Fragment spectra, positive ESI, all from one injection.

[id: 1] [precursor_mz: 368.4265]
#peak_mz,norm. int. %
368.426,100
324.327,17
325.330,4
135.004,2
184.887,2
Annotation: Tentative composition C25H54N+. A better scan would help confirm this. Retention 12.9 min.

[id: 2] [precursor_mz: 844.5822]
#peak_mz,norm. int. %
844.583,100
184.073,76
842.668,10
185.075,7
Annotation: Tentative composition C47H84NNaO8P+. This ion alone may not settle the call. Estimated probability 0.61. Retention 10.5 min.

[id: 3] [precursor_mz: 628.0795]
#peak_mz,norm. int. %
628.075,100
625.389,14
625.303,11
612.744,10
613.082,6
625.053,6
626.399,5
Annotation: Reads as inorganic or metal-containing ion. A better scan would help confirm this. Estimated probability 0.73. Retention 11.3 min.

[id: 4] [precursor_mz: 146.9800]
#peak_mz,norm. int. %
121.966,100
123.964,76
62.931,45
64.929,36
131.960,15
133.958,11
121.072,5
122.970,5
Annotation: Reads as inorganic or metal-containing ion. Estimated probability 0.80. Retention 12.1 min.

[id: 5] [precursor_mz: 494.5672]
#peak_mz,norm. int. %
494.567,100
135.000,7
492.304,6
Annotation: Tentative composition C34H72N+. A better scan would help confirm this. Retention 12.8 min.

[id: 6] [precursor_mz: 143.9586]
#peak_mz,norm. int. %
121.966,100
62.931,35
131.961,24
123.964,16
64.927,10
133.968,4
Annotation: Reads as inorganic or metal-containing ion. Estimated probability 0.80. Retention 12.4 min.

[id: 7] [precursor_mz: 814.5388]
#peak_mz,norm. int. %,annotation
814.534,100,C47H77NO8P+ precursor
184.074,46,C5H15NO4P+
791.535,4,
185.080,3,
591.365,2,
673.520,2,C45H69O4+
417.248,2,
707.457,2,
533.320,2,C27H50O8P+
Annotation: Composition C47H77NO8P+; not identified further. Likely class: Glycerophospholipids. A better scan would help confirm this. Estimated probability 0.96. Retention 10.6 min.

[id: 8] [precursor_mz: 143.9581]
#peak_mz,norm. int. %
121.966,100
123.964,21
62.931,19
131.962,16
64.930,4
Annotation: Reads as inorganic or metal-containing ion. Estimated probability 0.80. Retention 12.1 min.

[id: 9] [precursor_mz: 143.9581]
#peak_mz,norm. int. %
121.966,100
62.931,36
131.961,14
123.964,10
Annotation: Reads as inorganic or metal-containing ion. Estimated probability 0.80. Retention 12.1 min.

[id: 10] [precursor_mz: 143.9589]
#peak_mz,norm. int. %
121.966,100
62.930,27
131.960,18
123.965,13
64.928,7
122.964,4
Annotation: Reads as inorganic or metal-containing ion. Estimated probability 0.80. Retention 12.2 min.

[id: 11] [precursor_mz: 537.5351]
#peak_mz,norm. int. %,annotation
282.279,100,C18H36NO+
299.306,26,C18H39N2O+
283.283,19,
281.296,16,C18H37N2+
300.308,6,
535.326,5,
Annotation: [M+H]+ of C34H68N2O2; a weak lead is N-[2-(hexadecanoylamino)ethyl]hexadecanamide, CCCCCCCCCCCCCCCC(=O)NCCNC(=O)CCCCCCCCCCCCCCC or something close to it. Likely class: Fatty Acyls. Estimated probability 0.68. Retention 12.0 min.
Structure candidates for C34H68N2O2 [M+H]+, most likely first: N-[2-(hexadecanoylamino)ethyl]hexadecanamide, CCCCCCCCCCCCCCCC(=O)NCCNC(=O)CCCCCCCCCCCCCCC, p=68%; none of these, p=32%

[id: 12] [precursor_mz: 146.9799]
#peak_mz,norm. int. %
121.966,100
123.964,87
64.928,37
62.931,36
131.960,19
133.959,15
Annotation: Reads as inorganic or metal-containing ion. Estimated probability 0.80. Retention 13.1 min.

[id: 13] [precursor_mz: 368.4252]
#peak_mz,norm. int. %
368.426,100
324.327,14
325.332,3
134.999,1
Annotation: Tentative composition C25H54N+. Retention 11.9 min.

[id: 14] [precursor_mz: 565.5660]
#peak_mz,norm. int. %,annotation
310.311,100,C20H40NO+
282.280,88,C18H36NO+
299.306,26,C18H39N2O+
311.314,23,
327.339,23,C20H43N2O+
281.295,21,C18H37N2+
283.282,20,
309.325,20,C20H41N2+
565.567,8,C36H73N2O2+ precursor
135.003,7,
300.309,7,
328.343,5,
Annotation: [M+H]+ of C36H72N2O2; a weak lead is N-[2-(hexadecanoylamino)ethyl]octadecanamide, CCCCCCCCCCCCCCCCCC(=O)NCCNC(=O)CCCCCCCCCCCCCCC or something close to it. Likely class: Fatty Acyls. Estimated probability 0.64. Retention 13.1 min.
Structure candidates for C36H72N2O2 [M+H]+, most likely first: N-[2-(hexadecanoylamino)ethyl]octadecanamide, CCCCCCCCCCCCCCCCCC(=O)NCCNC(=O)CCCCCCCCCCCCCCC, p=64%; none of these, p=36%

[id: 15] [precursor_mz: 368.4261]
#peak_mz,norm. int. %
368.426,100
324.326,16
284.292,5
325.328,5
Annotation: Tentative composition C25H54N+. Retention 10.2 min.

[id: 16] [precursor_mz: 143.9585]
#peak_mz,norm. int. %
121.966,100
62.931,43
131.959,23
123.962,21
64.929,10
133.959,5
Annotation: Reads as inorganic or metal-containing ion. Estimated probability 0.80. Retention 12.0 min.

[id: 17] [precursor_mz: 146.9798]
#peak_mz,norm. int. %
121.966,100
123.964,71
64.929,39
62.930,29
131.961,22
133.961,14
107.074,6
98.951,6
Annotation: Reads as inorganic or metal-containing ion. Estimated probability 0.80. Retention 11.6 min.

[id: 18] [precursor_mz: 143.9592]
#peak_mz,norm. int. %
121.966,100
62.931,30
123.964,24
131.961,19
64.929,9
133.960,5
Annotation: Reads as inorganic or metal-containing ion. Estimated probability 0.80. Retention 12.0 min.

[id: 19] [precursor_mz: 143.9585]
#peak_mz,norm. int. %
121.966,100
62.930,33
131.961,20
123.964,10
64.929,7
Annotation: Reads as inorganic or metal-containing ion. Estimated probability 0.80. Retention 12.5 min.

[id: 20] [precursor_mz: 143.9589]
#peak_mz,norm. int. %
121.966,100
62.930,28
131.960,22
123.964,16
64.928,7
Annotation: Reads as inorganic or metal-containing ion. Estimated probability 0.80. Retention 12.2 min.

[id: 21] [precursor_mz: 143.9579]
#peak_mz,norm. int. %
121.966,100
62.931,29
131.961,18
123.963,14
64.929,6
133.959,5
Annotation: Reads as inorganic or metal-containing ion. Estimated probability 0.80. Retention 12.5 min.

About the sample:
Source given for the study: food metagenome
Instrument: maXis
Study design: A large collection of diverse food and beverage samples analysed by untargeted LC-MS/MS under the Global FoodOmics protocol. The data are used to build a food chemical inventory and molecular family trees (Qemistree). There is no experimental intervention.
Method: dilution 5x
Material: silversides 12
Dataset: GFOP - subsets - Qemistree
